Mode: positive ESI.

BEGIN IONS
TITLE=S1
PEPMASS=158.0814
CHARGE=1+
57.0706 23 C4H9+
67.0549 17 C5H7+ (C2H5NO3 lost)
70.0657 20 C4H8N+ (C3H4O3 lost)
72.0451 64 C3H6NO+ (C4H6O2 lost)
84.0814 18 C5H10N+ (C2H2O3 lost)
95.0496 23 C6H7O+ (CH5NO2 lost)
95.0861 21
96.0450 19 C5H6NO+ (C2H6O2 lost)
98.0610 35 C5H8NO+ (C2H4O2 lost)
100.0762 20 C5H10NO+ (C2H2O2 lost)
102.0920 100 C5H12NO+ (C2O2 lost)
112.0765 41 C6H10NO+ (CH2O2 lost)
114.0555 32 C5H8NO2+ (C2H4O lost)
116.0707 21 C5H10NO2+ (C2H2O lost)
117.0701 30
131.0861 50
140.0712 29 C7H10NO2+ (H2O lost)
158.0816 91 C7H12NO3+ (precursor)
END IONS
C7H12NO3+; most likely C7H11NO3 as [M+H]+. No structure assigned. It comes off at 18.0 min.

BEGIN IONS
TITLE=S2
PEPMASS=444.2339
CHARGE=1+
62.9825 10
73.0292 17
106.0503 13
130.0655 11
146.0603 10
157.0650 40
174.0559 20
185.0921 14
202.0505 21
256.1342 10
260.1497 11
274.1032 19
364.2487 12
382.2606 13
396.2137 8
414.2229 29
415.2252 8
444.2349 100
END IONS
Fragments with one fitting formula: 157.0650 C11H9O+, 146.0603 C9H8NO+, 130.0655 C9H8N+, 106.0503 C3H8NO3+. No formula scored well. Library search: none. It comes off at 18.1 min.

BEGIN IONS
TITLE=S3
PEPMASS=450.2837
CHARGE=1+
71.0498 3 C4H7O+
73.0654 6 C4H9O+
73.9967 3
83.0499 24 C5H7O+
117.0103 5
131.0854 3 C10H11+
165.0316 16
175.0157 31
181.0267 4
322.1982 5
331.1310 28
345.2405 3 C20H34NaO3+
351.2149 29 C18H32NaO5+ (C5H9NO lost)
352.2181 5
377.0910 7
387.1931 4
395.1040 6
450.2852 100 C23H41NNaO6+ (precursor)
END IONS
C23H41NNaO6+; most likely C23H41NO6 as [M+Na]+. No structure assigned. Another ion of the same compound would help confirm this. It comes off at 18.1 min.

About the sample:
Organism or sample type: Cyrtopodium glutiniferum
Acquired on: Q Exactive Plus
Study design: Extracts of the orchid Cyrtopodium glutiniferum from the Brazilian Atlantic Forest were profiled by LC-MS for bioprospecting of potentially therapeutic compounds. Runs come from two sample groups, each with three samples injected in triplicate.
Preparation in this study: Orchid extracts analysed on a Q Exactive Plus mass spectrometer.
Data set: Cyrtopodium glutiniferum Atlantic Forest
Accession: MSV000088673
